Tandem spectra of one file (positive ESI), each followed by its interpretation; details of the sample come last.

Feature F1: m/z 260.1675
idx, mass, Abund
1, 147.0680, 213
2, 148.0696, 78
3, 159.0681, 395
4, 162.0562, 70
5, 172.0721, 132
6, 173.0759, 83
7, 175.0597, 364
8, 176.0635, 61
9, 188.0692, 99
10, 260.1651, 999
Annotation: Probably not a sample metabolite as such: calcium adduct ion, CaC15H26N+. (p = 0.70). Elutes at 3.4 min.

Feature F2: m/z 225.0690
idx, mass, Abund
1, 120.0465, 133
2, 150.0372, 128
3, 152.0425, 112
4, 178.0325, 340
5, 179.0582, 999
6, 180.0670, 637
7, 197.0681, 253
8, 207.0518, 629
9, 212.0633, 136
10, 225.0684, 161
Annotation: C13H8N2O2, seen as [M+H]+; assigned to phenazine-1-carboxylic acid, O=C(O)c1cccc2nc3ccccc3nc12. Elutes at 3.3 min.

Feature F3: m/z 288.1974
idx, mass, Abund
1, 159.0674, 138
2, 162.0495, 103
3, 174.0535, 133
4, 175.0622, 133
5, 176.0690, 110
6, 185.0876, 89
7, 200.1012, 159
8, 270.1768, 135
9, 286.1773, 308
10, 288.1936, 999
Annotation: Ion formula probably C18H26NO2+. A better scan would help confirm this. Elutes at 3.6 min.

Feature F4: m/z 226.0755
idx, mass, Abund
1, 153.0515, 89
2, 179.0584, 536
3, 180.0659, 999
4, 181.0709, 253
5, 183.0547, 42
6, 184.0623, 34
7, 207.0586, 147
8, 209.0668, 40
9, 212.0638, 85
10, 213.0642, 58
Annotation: Probably not a sample metabolite as such: calcium adduct ion, CaC6H18O6+. A better scan would help confirm this. (p = 0.67). Elutes at 3.7 min.

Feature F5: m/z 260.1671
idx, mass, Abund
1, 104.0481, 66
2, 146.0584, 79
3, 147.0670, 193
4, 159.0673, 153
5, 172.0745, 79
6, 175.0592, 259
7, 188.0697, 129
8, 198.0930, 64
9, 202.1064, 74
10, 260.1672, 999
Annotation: Ion C16H22NO2+, likely [M+H]+ of C16H21NO2; structure open. Elutes at 3.1 min.

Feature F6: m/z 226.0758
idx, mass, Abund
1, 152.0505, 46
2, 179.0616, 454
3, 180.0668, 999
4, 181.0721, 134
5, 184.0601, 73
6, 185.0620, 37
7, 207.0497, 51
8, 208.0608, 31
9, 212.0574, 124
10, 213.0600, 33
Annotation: Probably not a sample metabolite as such: calcium adduct ion, CaC6H18O6+. A better scan would help confirm this. (p = 0.58). Elutes at 3.8 min.

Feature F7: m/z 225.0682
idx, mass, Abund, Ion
1, 150.0371, 78, 
2, 179.0590, 842, C12H7N2+ (CH2O2 lost)
3, 180.0671, 999, 
4, 181.0703, 169, 
5, 184.0603, 132, 
6, 197.0744, 137, 
7, 207.0538, 350, C13H7N2O+ (H2O lost)
8, 208.0604, 280, 
9, 212.0575, 161, 
10, 213.0668, 74, 
Annotation: Tentatively phenazine-1-carboxylic acid, O=C(O)c1cccc2nc3ccccc3nc12 (C13H8N2O2, [M+H]+). (p = 0.57). Elutes at 3.4 min.
Ranked candidates for C13H8N2O2 [M+H]+: phenazine-1-carboxylic acid, O=C(O)c1cccc2nc3ccccc3nc12: 57%; something else: 43%

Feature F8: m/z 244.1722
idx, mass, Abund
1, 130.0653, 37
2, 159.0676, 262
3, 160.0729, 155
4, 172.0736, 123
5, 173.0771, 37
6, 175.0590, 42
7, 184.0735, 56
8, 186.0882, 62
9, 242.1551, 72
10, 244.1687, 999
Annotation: Ion formula probably C16H22NO+. A better scan would help confirm this. Elutes at 3.9 min.

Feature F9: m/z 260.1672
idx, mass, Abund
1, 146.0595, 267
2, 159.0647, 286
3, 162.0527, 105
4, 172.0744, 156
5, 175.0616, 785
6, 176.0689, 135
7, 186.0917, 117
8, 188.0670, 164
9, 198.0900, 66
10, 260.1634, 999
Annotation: Probably not a sample metabolite as such: calcium adduct ion, CaC15H26N+. (p = 0.53). Elutes at 3.2 min.

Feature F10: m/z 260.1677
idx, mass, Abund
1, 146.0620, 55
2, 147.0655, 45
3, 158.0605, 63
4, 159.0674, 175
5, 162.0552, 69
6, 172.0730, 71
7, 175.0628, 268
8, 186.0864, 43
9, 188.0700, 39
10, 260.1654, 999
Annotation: Probably not a sample metabolite as such: calcium adduct ion, CaC15H26N+. (p = 0.70). Elutes at 3.7 min.

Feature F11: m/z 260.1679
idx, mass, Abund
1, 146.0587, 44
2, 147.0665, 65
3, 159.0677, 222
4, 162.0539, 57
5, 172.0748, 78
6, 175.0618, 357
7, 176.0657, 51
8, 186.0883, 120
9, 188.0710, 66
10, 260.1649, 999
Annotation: Probably not a sample metabolite as such: calcium adduct ion, CaC15H26N+. (p = 0.70). Elutes at 4.0 min.

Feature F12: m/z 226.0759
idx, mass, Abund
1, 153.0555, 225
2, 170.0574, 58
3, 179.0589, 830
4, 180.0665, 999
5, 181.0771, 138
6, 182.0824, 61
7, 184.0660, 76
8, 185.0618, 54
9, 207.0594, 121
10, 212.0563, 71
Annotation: Probably not a sample metabolite as such: calcium adduct ion, CaC6H18O6+. A better scan would help confirm this. (p = 0.60). Elutes at 4.0 min.

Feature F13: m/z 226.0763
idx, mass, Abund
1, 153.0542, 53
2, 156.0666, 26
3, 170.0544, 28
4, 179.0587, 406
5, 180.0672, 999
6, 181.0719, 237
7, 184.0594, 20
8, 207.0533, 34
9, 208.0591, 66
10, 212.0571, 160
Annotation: Probably not a sample metabolite as such: calcium adduct ion, CaC6H18O6+. A better scan would help confirm this. (p = 0.51). Elutes at 3.8 min.

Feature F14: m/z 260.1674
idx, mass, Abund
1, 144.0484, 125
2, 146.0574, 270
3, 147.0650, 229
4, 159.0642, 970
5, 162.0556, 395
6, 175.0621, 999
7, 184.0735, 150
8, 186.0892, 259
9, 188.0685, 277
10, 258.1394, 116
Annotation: Probably not a sample metabolite as such: calcium adduct ion, CaC15H26N+. (p = 0.70). Elutes at 3.5 min.

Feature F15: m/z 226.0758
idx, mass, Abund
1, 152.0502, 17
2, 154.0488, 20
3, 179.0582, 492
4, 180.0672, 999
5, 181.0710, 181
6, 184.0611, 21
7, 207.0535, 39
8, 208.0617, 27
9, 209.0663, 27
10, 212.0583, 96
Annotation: Probably not a sample metabolite as such: calcium adduct ion, CaC6H18O6+. A better scan would help confirm this. (p = 0.51). Elutes at 3.8 min.

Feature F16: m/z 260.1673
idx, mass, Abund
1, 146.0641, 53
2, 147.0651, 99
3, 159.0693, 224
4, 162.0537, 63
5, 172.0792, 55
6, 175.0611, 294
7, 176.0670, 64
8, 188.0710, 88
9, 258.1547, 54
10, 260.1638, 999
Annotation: Probably not a sample metabolite as such: calcium adduct ion, CaC15H26N+. (p = 0.53). Elutes at 3.3 min.

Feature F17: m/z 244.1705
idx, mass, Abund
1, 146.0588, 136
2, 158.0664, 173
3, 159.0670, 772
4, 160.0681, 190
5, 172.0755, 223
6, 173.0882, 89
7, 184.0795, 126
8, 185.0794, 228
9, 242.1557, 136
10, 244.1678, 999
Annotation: Likely HHQ, CCCCCCCc1cc(=O)c2ccccc2[nH]1 (C16H21NO, [M+H]+). Elutes at 3.6 min.

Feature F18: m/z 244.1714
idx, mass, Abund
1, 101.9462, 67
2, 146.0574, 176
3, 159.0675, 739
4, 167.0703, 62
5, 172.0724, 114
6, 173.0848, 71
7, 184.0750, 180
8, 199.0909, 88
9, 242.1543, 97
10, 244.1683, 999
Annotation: Ion formula probably C16H22NO+. A better scan would help confirm this. (p = 0.77). Elutes at 3.7 min.

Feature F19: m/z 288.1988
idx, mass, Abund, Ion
1, 159.0672, 676, 
2, 160.0740, 117, C10H10NO+ (C8H16O lost)
3, 172.0765, 154, C11H10NO+ (C7H16O lost)
4, 175.0624, 203, 
5, 184.0755, 149, 
6, 198.0914, 170, 
7, 270.1840, 999, C18H24NO+ (H2O lost)
8, 271.1881, 209, 
9, 286.1782, 197, 
10, 288.1957, 646, C18H26NO2+ precursor
Annotation: Ion formula probably C18H26NO2+. A better scan would help confirm this. (p = 0.83). Elutes at 3.9 min.

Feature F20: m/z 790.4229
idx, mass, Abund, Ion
1, 155.0800, 139, 
2, 217.1352, 126, C13H17N2O+
3, 229.1551, 563, C11H21N2O3+
4, 233.1278, 228, C13H17N2O2+
5, 261.1263, 176, 
6, 286.1759, 232, 
7, 383.2232, 999, 
8, 384.2263, 205, 
9, 408.1954, 133, 
10, 790.4207, 323, C41H56N7O9+ precursor
Annotation: Ion formula probably C41H56N7O9+. A better scan would help confirm this. (p = 0.68). Elutes at 3.1 min.
Ranked candidates for C41H55N7O9 [M+H]+: CCC(C)C(NC(=O)C1CCCN1C(=O)CNC(=O)C1CCCN1C(=O)C(Cc1ccccc1)NC(=O)C1CCCN1C(=O)C(N)Cc1ccc(O)cc1)C(=O)O: 42%; something else: 58%

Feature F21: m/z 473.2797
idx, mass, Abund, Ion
1, 70.0604, 116, 
2, 182.1340, 58, 
3, 183.1471, 118, C10H19N2O+
4, 217.1322, 464, C13H17N2O+
5, 227.1168, 56, C14H15N2O+
6, 229.1555, 999, C11H21N2O3+
7, 230.1603, 100, 
8, 245.1214, 70, 
9, 247.0252, 58, 
10, 310.2061, 65, 
Annotation: Ion C25H37N4O5+, likely [M+H]+ of C25H36N4O5; structure open. A better scan would help confirm this. (p = 0.86). Elutes at 2.8 min.
Ranked candidates for C25H36N4O5 [M+H]+: CCC(C)C(NC(=O)C1CCCN1C(=O)C(Cc1ccccc1)NC(=O)C1CCCN1)C(=O)O (in silico): 15%; CC(C)CC(NC(=O)C1CCCN1C(=O)C(Cc1ccccc1)NC(=O)C1CCCN1)C(=O)O (in silico): 3%; something else: 82%

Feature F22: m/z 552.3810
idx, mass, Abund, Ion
1, 70.0637, 188, C4H8N+
2, 183.1466, 417, 
3, 211.1443, 568, C11H19N2O2+
4, 212.1399, 168, C10H18N3O2+
5, 229.1544, 999, C11H21N2O3+
6, 230.1541, 98, C15H20NO+
7, 255.1651, 113, C8H23N4O5+
8, 306.2164, 145, 
9, 324.2328, 138, 
10, 439.2852, 89, 
Annotation: Ion C28H50N5O6+, likely [M+H]+ of C28H49N5O6; structure open. (p = 0.74). Elutes at 3.1 min.
Ranked candidates for C28H49N5O6 [M+H]+: CC(C)CC(N)C(=O)N1CCCC1C(=O)NC(CC(C)C)C(=O)N1CCCC1C(=O)NC(CC(C)C)C(=O)O: 15%; CCC(C)C(N)C(=O)N1CCCC1C(=O)NC(C(=O)N1CCCC1C(=O)NC(C(=O)O)C(C)CC)C(C)CC (in silico): 3%; something else: 82%

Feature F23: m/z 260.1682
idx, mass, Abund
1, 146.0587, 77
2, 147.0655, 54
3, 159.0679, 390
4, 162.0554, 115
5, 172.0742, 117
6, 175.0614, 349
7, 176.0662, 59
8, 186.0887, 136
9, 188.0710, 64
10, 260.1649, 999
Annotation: Probably not a sample metabolite as such: calcium adduct ion, CaC15H26N+. (p = 0.70). Elutes at 3.8 min.

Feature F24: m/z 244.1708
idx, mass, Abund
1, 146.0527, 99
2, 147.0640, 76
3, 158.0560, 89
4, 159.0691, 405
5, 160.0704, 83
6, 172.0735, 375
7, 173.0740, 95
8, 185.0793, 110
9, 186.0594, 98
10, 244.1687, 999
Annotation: Ion formula probably C16H22NO+. Elutes at 3.7 min.

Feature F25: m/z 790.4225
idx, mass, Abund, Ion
1, 120.0823, 88, C8H10N+
2, 155.0814, 102, C7H11N2O2+
3, 217.1316, 129, 
4, 229.1529, 517, C11H21N2O3+
5, 233.1269, 164, 
6, 261.1227, 227, C14H17N2O3+
7, 286.1779, 209, 
8, 383.2278, 999, 
9, 384.2300, 112, 
10, 530.2957, 150, 
Annotation: [M+H]+ of C41H55N7O9; probably CCC(C)C(NC(=O)C1CCCN1C(=O)CNC(=O)C1CCCN1C(=O)C(Cc1ccccc1)NC(=O)C1CCCN1C(=O)C(N)Cc1ccc(O)cc1)C(=O)O or a near isomer. (p = 0.71). Elutes at 3.0 min.
Ranked candidates for C41H55N7O9 [M+H]+: CCC(C)C(NC(=O)C1CCCN1C(=O)CNC(=O)C1CCCN1C(=O)C(Cc1ccccc1)NC(=O)C1CCCN1C(=O)C(N)Cc1ccc(O)cc1)C(=O)O: 71%; something else: 29%

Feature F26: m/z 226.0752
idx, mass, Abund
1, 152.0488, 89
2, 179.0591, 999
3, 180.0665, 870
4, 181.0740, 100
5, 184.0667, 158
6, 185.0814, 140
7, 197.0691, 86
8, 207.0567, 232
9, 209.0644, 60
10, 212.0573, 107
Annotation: Probably not a sample metabolite as such: calcium adduct ion, CaC6H18O6+. A better scan would help confirm this. (p = 0.68). Elutes at 3.6 min.

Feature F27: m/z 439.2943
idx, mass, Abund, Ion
1, 70.0639, 145, C4H8N+
2, 86.0930, 166, 
3, 98.0568, 268, 
4, 183.1458, 396, 
5, 211.1431, 352, C11H19N2O2+
6, 229.1526, 999, C11H21N2O3+
7, 230.1463, 180, 
8, 318.1371, 115, 
9, 326.2066, 494, C16H28N3O4+ (C6H11NO lost)
10, 327.2050, 128, 
Annotation: Ion formula probably C22H39N4O5+. (p = 0.58). Elutes at 2.9 min.
Ranked candidates for C22H38N4O5 [M+H]+: CC(C)CC(N)C(=O)N1CCCC1C(=O)N1CCCC1C(=O)NC(CC(C)C)C(=O)O: 6%; CCC(C)C(N)C(=O)N1CCCC1C(=O)N1CCCC1C(=O)NC(C(=O)O)C(C)CC (in silico): 4%; CCC(C)C(N)C(=O)N1CCCC1C(=O)N1CCCC1C(=O)NC(CC(C)C)C(=O)O (in silico): 3%; something else: 87%

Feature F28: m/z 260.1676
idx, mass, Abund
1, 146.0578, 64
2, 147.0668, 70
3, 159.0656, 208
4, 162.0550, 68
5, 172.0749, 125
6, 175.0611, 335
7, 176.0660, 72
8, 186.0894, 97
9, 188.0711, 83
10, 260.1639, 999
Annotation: Probably not a sample metabolite as such: calcium adduct ion, CaC15H26N+. (p = 0.70). Elutes at 3.5 min.

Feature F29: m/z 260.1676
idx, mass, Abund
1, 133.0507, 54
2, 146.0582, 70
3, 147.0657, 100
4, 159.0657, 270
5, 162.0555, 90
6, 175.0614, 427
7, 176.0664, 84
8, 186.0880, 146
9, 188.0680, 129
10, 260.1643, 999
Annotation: Probably not a sample metabolite as such: calcium adduct ion, CaC15H26N+. (p = 0.70). Elutes at 3.6 min.

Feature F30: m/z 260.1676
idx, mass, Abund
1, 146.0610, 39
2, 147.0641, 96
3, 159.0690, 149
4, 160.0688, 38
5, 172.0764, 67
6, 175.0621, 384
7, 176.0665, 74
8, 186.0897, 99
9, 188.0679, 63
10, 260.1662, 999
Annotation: Probably not a sample metabolite as such: calcium adduct ion, CaC15H26N+. (p = 0.70). Elutes at 3.4 min.

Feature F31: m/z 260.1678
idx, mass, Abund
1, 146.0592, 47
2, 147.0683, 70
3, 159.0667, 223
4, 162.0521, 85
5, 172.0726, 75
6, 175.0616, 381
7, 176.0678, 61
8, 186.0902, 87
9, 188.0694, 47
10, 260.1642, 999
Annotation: Probably not a sample metabolite as such: calcium adduct ion, CaC15H26N+. (p = 0.82). Elutes at 3.7 min.

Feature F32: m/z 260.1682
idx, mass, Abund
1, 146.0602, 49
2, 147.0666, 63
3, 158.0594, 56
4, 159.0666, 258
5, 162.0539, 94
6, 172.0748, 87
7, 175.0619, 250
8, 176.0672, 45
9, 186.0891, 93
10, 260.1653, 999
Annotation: Probably not a sample metabolite as such: calcium adduct ion, CaC15H26N+. (p = 0.70). Elutes at 3.9 min.

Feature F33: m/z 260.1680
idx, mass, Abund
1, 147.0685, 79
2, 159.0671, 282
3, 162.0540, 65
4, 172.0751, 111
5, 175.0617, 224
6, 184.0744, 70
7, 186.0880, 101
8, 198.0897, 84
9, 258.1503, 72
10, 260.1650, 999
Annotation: Probably not a sample metabolite as such: calcium adduct ion, CaC15H26N+. (p = 0.70). Elutes at 3.9 min.

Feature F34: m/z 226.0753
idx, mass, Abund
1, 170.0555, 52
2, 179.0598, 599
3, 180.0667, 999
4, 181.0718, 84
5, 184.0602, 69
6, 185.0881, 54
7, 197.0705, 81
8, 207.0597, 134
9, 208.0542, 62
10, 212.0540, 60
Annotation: Probably not a sample metabolite as such: calcium adduct ion, CaC6H18O6+. A better scan would help confirm this. (p = 0.77). Elutes at 3.6 min.

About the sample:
Sample origin: Pseudomonas aeruginosa
Mass spectrometer: microTOF LC
Preparation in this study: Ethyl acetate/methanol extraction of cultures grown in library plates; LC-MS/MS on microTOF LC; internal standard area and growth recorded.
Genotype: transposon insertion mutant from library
Strain: PA14
Extract: ethyl acetate/methanol
Dataset: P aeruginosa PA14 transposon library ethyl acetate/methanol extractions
Tags: proteomics
